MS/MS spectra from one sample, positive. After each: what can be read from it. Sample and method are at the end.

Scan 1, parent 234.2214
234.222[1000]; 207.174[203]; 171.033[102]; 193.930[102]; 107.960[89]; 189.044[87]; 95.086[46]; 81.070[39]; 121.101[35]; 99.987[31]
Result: Tentative composition C16H28N+. This ion alone may not settle the call. Elutes at 308 s.

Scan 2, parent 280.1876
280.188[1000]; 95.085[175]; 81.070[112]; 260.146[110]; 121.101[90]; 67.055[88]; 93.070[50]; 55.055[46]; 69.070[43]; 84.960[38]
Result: C14H27NNaO3+; most likely C14H27NO3 as [M+Na]+. No structure assigned. This ion alone may not settle the call. (p = 0.77). Elutes at 308 s.
Peak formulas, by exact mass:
280.188 precursor
121.101 C9H13+
95.085 C7H11+
93.070 C7H9+
81.070 C6H9+
69.070 C5H9+
67.055 C5H7+
55.055 C4H7+

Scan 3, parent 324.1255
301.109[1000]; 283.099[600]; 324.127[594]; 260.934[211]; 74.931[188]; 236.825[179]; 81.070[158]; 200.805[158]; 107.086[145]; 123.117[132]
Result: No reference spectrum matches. Formula: undetermined. Fragments with one fitting formula: 123.117 C9H15+, 107.086 C8H11+, 81.070 C6H9+. Elutes at 308 s.

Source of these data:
Organism: Mus musculus
MS platform: Q Exactive
Preparation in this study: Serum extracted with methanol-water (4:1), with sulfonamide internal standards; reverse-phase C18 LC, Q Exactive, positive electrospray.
Sample: strain: C57BL/6N; material: serum; method: C18 reverse phase, positive mode, Q Exactive; extract: methanol-water (4:1); treatment: sleep deprivation
Study: ONR Primary - plasma
MassIVE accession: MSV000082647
